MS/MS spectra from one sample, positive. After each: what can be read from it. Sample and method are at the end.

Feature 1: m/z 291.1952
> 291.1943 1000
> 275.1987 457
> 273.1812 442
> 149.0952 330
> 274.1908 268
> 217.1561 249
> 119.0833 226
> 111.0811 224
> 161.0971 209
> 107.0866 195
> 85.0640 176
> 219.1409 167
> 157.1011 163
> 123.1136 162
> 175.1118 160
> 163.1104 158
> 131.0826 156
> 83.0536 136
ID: Ion formula C18H27O3+; adduct and structure open. RT 4.9 min.

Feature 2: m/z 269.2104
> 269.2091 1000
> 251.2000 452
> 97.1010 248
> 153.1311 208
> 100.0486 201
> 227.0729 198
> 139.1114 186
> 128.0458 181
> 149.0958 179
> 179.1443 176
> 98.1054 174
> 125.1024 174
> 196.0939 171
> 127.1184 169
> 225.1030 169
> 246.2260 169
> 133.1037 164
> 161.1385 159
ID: Best ion formula, uncertain: C16H29O3+. This scan alone may not settle the call. Some main peaks are unassigned, so the spectrum may be mixed. RT 4.9 min.

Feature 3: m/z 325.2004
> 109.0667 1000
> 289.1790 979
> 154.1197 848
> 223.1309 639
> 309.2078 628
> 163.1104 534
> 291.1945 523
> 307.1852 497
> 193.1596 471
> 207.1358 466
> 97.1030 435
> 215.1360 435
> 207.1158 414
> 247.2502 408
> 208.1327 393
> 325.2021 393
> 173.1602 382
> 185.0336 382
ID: Best ion formula, uncertain: C18H29O5+. This scan alone may not settle the call. Some main peaks are unassigned, so the spectrum may be mixed. RT 4.9 min.

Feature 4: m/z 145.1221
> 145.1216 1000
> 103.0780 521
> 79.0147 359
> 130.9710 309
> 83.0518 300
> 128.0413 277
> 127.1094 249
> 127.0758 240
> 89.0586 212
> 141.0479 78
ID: Ion C8H17O2+, likely [M+H]+ of C8H16O2; structure open. RT 4.9 min.

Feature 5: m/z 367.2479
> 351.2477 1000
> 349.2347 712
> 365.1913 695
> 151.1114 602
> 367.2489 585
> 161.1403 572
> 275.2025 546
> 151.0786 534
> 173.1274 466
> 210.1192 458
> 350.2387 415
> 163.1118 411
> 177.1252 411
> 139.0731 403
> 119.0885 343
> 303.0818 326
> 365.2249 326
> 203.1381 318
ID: Fragments with one fitting formula: 161.1403 C6H17N4O+. No confident formula. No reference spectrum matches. RT 4.9 min.

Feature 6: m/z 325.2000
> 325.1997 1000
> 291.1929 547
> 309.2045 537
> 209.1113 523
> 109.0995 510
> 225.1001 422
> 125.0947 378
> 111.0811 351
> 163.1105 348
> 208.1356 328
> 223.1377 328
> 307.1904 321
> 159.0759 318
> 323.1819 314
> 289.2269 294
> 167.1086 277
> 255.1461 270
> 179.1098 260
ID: Best ion formula, uncertain: C18H29O5+. This scan alone may not settle the call. Some main peaks are unassigned, so the spectrum may be mixed. RT 4.9 min.

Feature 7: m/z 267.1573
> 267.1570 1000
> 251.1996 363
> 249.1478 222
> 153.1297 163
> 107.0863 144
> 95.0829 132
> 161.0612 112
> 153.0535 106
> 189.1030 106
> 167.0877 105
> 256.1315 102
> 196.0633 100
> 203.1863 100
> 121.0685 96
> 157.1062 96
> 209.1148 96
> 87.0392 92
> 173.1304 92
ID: Ion formula C13H24NaO4+; adduct and structure open. Another ion of the same compound would help confirm this. RT 4.9 min.

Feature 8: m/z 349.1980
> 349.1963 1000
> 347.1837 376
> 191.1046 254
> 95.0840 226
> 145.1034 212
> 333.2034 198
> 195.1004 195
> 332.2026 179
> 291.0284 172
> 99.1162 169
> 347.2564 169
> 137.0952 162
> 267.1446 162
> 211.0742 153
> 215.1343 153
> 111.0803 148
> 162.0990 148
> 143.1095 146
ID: Best ion formula, uncertain: C15H29N2O7+. The call may need more than this one scan. RT 5.0 min.

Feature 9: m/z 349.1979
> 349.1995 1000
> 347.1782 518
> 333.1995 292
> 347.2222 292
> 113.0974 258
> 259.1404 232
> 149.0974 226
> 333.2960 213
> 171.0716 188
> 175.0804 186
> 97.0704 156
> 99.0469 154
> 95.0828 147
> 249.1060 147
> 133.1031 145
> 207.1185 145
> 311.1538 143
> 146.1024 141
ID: Best ion formula, uncertain: C18H30NaO5+. Another ion of the same compound would help confirm this. Some main peaks are unassigned, so the spectrum may be mixed. RT 5.0 min.

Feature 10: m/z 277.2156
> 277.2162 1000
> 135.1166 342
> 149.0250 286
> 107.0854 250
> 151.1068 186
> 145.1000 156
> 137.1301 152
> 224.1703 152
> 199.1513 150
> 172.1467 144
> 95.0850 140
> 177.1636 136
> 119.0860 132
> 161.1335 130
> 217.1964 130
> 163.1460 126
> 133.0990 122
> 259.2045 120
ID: Ion formula C18H29O2+; adduct and structure open. RT 5.0 min.

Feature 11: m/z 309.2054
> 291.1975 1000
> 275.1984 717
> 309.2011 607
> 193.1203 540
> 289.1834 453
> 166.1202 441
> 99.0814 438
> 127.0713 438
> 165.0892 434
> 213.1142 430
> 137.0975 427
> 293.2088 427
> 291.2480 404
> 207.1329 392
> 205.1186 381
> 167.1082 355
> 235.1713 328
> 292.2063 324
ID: Fragments with one fitting formula: 99.0814 C6H11O+. No confident formula. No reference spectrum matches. RT 5.0 min.

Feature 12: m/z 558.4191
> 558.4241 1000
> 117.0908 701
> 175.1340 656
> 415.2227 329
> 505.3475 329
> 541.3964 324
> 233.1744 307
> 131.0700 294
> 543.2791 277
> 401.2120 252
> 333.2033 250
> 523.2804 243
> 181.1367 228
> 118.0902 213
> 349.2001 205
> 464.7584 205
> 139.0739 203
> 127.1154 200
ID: No confident formula. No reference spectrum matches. RT 5.0 min.

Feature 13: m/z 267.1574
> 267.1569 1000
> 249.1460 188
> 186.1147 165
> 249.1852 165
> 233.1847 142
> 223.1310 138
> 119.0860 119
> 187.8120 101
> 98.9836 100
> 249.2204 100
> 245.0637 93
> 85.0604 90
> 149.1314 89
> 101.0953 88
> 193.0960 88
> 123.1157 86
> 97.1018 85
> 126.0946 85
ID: Best ion formula, uncertain: C13H24NaO4+. Another ion of the same compound would help confirm this. RT 5.0 min.

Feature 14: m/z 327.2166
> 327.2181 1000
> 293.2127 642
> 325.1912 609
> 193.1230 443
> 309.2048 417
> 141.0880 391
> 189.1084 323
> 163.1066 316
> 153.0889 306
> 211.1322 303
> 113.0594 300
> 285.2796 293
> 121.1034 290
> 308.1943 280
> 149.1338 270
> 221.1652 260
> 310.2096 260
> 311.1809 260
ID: Best ion formula, uncertain: C18H31O5+. Some main peaks are unassigned, so the spectrum may be mixed. RT 5.0 min.

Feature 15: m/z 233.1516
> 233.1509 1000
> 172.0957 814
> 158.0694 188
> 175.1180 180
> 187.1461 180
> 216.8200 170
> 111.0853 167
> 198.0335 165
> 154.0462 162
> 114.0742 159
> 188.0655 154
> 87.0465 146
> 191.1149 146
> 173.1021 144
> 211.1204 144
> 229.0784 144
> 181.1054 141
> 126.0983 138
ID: Losses from the precursor: CH2O2 to 187.1461. No confident formula. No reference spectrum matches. RT 5.0 min.

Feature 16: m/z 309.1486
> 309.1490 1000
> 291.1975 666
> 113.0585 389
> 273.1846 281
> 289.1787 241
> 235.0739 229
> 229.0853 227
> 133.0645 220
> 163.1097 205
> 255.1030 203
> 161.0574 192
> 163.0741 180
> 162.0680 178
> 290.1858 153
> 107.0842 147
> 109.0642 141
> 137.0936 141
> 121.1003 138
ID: Best ion formula, uncertain: C20H21O3+. RT 5.0 min.

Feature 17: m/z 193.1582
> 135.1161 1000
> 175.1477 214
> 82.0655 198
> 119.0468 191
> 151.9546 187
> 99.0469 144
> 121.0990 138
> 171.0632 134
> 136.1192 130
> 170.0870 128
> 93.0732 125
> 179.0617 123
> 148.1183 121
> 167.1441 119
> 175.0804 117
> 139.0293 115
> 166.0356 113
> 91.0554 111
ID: Ion formula C13H21O+; adduct and structure open. RT 5.0 min.

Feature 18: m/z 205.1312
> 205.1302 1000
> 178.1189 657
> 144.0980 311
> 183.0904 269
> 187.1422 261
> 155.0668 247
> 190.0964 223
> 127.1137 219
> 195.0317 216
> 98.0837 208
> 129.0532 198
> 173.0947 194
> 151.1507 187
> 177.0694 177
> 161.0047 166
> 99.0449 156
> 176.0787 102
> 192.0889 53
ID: Ion formula C10H18N2NaO+; adduct and structure open. Another ion of the same compound would help confirm this. Some main peaks are unassigned, so the spectrum may be mixed. RT 5.1 min.

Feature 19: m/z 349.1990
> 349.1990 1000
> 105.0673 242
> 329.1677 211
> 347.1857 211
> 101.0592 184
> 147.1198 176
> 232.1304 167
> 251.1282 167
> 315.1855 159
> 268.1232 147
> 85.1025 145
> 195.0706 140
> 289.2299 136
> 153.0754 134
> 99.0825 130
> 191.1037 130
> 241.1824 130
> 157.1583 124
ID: Best ion formula, uncertain: C18H30NaO5+. Another ion of the same compound would help confirm this. RT 5.1 min.

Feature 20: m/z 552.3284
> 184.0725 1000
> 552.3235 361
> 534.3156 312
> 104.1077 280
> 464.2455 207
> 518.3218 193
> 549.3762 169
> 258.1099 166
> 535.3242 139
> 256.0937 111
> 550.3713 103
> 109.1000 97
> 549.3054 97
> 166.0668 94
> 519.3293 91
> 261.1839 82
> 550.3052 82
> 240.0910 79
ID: Best ion formula, uncertain: C26H51NO9P+. Confidence 0.85. RT 5.1 min.
Peak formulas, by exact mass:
  552.3235: precursor
  534.3156: C26H49NO8P+ (H2O lost)
  261.1839: C17H25O2+
  258.1099: C8H21NO6P+
  256.0937: C8H19NO6P+
  184.0725: C5H15NO4P+
  104.1077: C5H14NO+

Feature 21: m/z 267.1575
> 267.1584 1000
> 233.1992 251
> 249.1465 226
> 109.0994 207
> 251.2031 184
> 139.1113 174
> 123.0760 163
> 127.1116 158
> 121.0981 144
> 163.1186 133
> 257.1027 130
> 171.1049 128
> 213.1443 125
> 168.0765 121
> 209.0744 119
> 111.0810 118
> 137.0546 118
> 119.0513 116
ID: Best ion formula, uncertain: C15H23O4+. This scan alone may not settle the call. RT 5.1 min.

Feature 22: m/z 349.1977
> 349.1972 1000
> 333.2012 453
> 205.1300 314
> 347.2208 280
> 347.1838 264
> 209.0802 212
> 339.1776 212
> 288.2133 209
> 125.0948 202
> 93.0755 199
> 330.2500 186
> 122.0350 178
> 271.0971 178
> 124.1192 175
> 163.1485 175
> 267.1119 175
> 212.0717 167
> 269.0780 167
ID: Best ion formula, uncertain: C18H30NaO5+. Another ion of the same compound would help confirm this. Some main peaks are unassigned, so the spectrum may be mixed. RT 5.1 min.

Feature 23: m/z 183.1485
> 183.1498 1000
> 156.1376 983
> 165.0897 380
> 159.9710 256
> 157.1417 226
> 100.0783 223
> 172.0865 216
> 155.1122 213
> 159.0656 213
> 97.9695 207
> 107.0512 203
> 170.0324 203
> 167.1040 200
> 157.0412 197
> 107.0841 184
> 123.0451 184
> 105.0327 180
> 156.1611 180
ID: Best ion formula, uncertain: C10H19N2O+. This scan alone may not settle the call. Some main peaks are unassigned, so the spectrum may be mixed. RT 5.1 min.

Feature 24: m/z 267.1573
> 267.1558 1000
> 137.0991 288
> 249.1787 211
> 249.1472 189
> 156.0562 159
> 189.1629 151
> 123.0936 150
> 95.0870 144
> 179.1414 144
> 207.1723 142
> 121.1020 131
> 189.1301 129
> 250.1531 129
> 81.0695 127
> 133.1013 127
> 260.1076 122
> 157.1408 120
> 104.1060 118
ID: Best ion formula, uncertain: C13H24NaO4+. The call may need more than this one scan. RT 5.1 min.

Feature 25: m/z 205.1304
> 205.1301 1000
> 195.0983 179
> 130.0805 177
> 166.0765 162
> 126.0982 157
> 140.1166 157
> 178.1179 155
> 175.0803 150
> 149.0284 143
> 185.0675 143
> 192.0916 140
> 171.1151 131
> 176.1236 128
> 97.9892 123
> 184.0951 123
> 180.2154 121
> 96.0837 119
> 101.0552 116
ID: No confident formula. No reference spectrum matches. RT 5.1 min.

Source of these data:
Listed for the study as a whole: Homo sapiens, environmental samples
Instrument: maXis
Study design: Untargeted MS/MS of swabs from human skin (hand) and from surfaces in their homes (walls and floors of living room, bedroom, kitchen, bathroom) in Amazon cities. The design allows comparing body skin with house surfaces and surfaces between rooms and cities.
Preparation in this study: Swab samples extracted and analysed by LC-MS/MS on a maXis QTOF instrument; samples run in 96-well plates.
Material: house wall surface
Dataset: Amazon skin and environmental samples
